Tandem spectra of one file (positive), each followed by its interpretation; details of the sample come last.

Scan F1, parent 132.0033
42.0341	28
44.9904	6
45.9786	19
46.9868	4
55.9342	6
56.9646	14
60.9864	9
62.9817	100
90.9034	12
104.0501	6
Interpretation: Likely inorganic or metal-containing ion. It comes off at 3.1 min.

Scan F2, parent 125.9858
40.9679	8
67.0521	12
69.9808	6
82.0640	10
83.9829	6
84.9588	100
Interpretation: Probably not a sample metabolite as such: calcium adduct ion, CaC3H4NO2+. It comes off at 3.1 min.

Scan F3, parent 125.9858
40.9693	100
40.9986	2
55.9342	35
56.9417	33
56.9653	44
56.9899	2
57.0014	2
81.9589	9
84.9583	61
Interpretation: Likely inorganic or metal-containing ion. It comes off at 3.1 min.

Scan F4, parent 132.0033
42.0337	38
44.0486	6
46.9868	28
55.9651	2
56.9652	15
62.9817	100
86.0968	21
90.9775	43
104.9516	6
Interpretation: Likely inorganic or metal-containing ion. It comes off at 3.1 min.

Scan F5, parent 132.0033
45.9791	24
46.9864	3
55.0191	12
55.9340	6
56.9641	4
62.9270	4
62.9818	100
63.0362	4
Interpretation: Likely inorganic or metal-containing ion. It comes off at 3.1 min.

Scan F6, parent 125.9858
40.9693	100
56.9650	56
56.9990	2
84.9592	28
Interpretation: Probably not a sample metabolite as such: calcium adduct ion, CaC3H4NO2+. It comes off at 3.2 min.

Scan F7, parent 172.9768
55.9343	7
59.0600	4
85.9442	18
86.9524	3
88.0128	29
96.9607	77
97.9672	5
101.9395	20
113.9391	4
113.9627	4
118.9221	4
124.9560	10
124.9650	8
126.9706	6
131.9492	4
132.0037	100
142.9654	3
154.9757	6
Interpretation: Likely inorganic or metal-containing ion. It comes off at 3.2 min.

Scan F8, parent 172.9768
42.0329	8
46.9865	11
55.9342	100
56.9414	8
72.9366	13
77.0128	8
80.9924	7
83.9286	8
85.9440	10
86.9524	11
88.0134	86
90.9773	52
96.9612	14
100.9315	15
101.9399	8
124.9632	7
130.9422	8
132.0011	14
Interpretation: Likely inorganic or metal-containing ion. It comes off at 3.2 min.

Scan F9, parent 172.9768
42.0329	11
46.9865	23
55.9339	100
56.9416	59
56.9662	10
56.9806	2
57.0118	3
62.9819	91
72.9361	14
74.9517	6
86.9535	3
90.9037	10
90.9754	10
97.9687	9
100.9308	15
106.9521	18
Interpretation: Likely inorganic or metal-containing ion. It comes off at 3.2 min.

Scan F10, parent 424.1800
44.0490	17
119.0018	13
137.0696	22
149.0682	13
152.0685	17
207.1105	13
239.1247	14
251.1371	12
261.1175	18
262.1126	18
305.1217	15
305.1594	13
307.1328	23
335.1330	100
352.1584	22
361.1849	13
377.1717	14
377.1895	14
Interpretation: Small ions: 44.0490 C2H6N+. It comes off at 3.2 min.

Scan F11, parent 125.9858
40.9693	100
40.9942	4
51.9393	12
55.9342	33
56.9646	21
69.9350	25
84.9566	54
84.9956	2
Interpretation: Likely inorganic or metal-containing ion. It comes off at 3.2 min.

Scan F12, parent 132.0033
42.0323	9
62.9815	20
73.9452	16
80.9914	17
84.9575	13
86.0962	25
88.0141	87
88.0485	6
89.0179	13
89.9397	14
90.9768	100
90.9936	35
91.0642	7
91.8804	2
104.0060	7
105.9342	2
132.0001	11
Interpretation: Probably not a sample metabolite as such: salt cluster ion, C3H4NO2Na2+. A better scan would help confirm this. It comes off at 3.2 min.

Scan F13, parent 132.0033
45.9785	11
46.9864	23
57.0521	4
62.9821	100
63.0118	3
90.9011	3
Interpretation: Likely inorganic or metal-containing ion. It comes off at 3.2 min.

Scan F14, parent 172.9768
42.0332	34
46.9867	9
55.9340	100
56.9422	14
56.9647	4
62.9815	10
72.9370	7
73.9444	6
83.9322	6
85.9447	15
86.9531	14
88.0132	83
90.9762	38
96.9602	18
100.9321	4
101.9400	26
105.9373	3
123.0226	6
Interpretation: Likely inorganic or metal-containing ion. It comes off at 3.2 min.

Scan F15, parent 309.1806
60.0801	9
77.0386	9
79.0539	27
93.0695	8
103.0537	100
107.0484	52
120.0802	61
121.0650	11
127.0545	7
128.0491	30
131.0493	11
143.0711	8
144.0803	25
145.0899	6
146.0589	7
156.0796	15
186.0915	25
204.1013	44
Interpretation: Ion formula probably C16H25N2O4+. It comes off at 3.2 min.
Ranked candidates for C16H25N2O4 [M]+: C[N+](C)(C)CC(O)CC(=O)NC(Cc1ccccc1)C(=O)O (in silico) (22%); something else (78%)

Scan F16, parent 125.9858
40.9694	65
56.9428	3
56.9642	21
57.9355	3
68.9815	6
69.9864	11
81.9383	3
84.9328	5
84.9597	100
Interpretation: Likely inorganic or metal-containing ion. It comes off at 3.2 min.

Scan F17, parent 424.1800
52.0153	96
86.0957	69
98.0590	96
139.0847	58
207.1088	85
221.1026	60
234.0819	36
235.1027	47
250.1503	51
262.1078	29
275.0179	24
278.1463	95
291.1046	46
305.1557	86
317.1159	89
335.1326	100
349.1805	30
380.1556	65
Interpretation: Neutral losses: C8H13NO5 to 221.1026. Small ions: 86.0957 C5H12N+. Possible markers: 86.0957 (leucine or isoleucine immonium). It comes off at 3.3 min.

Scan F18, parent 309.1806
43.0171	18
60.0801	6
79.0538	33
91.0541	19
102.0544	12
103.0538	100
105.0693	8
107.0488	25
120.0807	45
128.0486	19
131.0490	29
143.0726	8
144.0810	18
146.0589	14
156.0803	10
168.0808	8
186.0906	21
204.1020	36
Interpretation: Fragment formulas: 204.1020 C12H14NO2+, 131.0490 C9H7O+, 120.0807 C8H10N+, 107.0488 C7H7O+, 103.0538 C8H7+, 79.0538 C6H7+. Ion formula probably C16H25N2O4+. It comes off at 3.3 min.
Ranked candidates for C16H25N2O4 [M]+: C[N+](C)(C)CC(O)CC(=O)NC(Cc1ccccc1)C(=O)O (in silico) (22%); something else (78%)

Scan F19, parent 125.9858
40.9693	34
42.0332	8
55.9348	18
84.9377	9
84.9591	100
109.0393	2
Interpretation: Likely inorganic or metal-containing ion. It comes off at 3.3 min.

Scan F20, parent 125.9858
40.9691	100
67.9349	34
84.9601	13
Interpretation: Likely inorganic or metal-containing ion. It comes off at 3.3 min.

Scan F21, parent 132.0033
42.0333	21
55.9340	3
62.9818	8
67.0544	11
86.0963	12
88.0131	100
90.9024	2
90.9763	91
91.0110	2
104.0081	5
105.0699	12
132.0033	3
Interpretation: Probably not a sample metabolite as such: salt cluster ion, C3H4NO2Na2+. A better scan would help confirm this. It comes off at 3.3 min.

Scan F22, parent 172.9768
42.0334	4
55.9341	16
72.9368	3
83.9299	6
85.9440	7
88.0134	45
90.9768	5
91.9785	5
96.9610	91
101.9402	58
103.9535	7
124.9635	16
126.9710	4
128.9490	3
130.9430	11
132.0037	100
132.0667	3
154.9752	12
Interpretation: Likely inorganic or metal-containing ion. It comes off at 3.3 min.

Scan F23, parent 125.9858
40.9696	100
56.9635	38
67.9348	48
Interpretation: Likely inorganic or metal-containing ion. It comes off at 3.3 min.

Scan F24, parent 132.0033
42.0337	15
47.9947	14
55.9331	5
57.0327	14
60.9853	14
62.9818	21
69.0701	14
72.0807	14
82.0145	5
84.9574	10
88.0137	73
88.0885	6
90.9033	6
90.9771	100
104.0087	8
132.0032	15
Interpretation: Likely inorganic or metal-containing ion. A better scan would help confirm this. It comes off at 3.3 min.

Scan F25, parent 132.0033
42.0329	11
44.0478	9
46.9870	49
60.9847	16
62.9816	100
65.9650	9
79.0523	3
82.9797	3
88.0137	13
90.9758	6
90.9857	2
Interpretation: Likely inorganic or metal-containing ion. It comes off at 3.3 min.

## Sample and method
Source: Aspergillus section Flavi
Instrument: Agilent Quadrupole Time-of-Flight LC/MS
Preparation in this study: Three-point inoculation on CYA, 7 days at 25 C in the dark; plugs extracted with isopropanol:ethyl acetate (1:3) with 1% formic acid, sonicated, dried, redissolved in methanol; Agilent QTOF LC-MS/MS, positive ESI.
Medium: Czapek yeast agar (CYA)
Extract: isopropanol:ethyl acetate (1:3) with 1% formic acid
Material: agar culture plugs
Time: 7 days
Title: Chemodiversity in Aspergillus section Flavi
